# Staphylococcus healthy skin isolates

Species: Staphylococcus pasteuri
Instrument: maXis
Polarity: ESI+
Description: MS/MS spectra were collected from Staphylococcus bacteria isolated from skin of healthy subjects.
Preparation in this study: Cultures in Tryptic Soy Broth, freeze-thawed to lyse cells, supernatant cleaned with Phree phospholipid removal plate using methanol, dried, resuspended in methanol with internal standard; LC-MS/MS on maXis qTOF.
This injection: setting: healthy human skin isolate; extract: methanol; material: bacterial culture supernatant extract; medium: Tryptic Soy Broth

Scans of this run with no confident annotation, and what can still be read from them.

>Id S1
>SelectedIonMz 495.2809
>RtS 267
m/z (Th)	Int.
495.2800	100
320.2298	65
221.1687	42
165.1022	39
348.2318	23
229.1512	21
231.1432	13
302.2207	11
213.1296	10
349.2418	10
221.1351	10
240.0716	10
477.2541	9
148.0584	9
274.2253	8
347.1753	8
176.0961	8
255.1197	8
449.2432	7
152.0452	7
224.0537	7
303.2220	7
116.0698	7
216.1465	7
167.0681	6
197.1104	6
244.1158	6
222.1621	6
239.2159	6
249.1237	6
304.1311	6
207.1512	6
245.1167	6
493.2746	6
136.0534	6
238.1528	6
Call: Precursor loses C2H6O to 449.2432. Low-mass fragments fit 116.0698 C5H10NO2+. No formula scored well. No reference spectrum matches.

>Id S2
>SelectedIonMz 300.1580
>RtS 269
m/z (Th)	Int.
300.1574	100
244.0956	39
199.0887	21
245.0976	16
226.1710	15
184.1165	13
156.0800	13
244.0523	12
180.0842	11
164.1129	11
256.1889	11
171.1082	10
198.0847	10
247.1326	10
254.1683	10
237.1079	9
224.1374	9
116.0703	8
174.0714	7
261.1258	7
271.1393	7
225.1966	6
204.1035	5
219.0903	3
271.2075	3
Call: Precursor loses C4H8 to 244.0956. Low-mass fragments fit 116.0703 C5H10NO2+. No formula scored well. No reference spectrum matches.

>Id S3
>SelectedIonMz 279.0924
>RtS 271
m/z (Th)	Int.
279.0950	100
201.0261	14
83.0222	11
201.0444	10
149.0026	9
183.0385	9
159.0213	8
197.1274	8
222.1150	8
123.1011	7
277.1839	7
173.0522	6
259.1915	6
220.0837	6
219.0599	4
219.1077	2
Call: Precursor loses C6H6 to 201.0444. Low-mass fragments fit 83.0222 C3H3N2O+. No formula scored well. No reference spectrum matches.

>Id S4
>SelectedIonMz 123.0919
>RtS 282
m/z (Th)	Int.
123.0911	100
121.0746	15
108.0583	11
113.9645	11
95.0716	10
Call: Likely formula C7H10N2 ([M+H]+, ion C7H11N2+).

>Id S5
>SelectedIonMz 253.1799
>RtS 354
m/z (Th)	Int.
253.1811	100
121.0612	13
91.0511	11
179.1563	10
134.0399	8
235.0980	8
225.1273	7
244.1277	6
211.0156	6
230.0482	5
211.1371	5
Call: Best ion formula, uncertain: C15H25O3+. This ion alone may not settle the call.

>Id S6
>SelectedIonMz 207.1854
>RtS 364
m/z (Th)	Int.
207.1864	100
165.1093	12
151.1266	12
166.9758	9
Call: Best ion formula, uncertain: C13H23N2+.

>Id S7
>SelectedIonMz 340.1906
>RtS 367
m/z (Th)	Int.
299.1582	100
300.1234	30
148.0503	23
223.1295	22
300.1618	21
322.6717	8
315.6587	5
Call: Best ion formula, uncertain: C21H26NO3+. Some main peaks are unassigned, so the spectrum may be mixed.

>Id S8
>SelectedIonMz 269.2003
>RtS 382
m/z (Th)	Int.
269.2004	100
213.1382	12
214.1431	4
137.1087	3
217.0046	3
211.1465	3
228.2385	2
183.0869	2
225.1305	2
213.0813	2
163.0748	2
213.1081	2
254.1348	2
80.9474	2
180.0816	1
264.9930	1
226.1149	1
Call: Precursor loses C4H8 to 213.1382. Low-mass fragments fit 137.1087 C8H13N2+. No formula scored well. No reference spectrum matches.

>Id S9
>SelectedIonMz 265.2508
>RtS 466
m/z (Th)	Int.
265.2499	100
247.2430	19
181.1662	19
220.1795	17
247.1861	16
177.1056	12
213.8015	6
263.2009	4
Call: Best ion formula, uncertain: C18H33O+. This ion alone may not settle the call.

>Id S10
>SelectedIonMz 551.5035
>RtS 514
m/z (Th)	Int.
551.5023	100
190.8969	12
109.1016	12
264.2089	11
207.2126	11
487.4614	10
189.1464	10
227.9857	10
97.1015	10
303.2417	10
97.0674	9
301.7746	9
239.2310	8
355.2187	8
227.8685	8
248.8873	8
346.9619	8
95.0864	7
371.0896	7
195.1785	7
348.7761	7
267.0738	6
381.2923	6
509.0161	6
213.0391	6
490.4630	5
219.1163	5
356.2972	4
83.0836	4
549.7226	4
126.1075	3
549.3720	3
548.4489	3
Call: Low-mass fragments fit 109.1016 C8H13+, 97.1015 C7H13+, 95.0864 C7H11+. No formula scored well. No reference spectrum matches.

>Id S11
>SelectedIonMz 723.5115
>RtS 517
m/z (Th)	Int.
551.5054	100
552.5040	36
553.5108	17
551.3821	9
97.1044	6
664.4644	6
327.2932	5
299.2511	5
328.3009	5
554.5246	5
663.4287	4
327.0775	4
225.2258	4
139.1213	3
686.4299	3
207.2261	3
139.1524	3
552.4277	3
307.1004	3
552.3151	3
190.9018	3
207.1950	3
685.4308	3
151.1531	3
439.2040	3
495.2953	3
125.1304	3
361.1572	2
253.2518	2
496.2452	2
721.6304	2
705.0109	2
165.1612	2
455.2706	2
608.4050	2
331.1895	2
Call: Likely formula C38H75O10P ([M+H]+, ion C38H76O10P+). Class: Glycerophospholipids. Confidence 0.90.

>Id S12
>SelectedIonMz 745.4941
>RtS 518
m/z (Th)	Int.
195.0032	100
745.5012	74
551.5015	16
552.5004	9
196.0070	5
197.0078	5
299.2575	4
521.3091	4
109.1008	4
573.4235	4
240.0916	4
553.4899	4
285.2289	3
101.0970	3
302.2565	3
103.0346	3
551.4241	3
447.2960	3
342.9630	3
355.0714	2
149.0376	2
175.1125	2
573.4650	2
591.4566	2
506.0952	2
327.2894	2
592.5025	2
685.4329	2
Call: Likely formula C38H75O10P ([M+Na]+, ion C38H75NaO10P+). Confidence 0.89.

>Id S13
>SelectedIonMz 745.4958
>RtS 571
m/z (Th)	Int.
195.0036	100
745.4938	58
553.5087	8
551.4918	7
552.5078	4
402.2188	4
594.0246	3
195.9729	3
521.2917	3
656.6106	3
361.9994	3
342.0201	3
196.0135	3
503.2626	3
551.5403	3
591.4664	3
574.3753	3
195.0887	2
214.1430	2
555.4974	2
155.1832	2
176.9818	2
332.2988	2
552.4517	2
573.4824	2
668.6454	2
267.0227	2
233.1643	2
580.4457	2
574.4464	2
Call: Likely formula C38H75O10P ([M+Na]+, ion C38H75NaO10P+). Confidence 0.82.

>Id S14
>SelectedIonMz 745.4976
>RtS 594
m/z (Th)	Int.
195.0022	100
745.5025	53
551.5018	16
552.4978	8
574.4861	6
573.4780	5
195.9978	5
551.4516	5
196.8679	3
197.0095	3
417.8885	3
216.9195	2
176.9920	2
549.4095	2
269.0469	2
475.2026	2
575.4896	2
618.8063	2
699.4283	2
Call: Likely formula C38H75O10P ([M+Na]+, ion C38H75NaO10P+). Confidence 0.88.
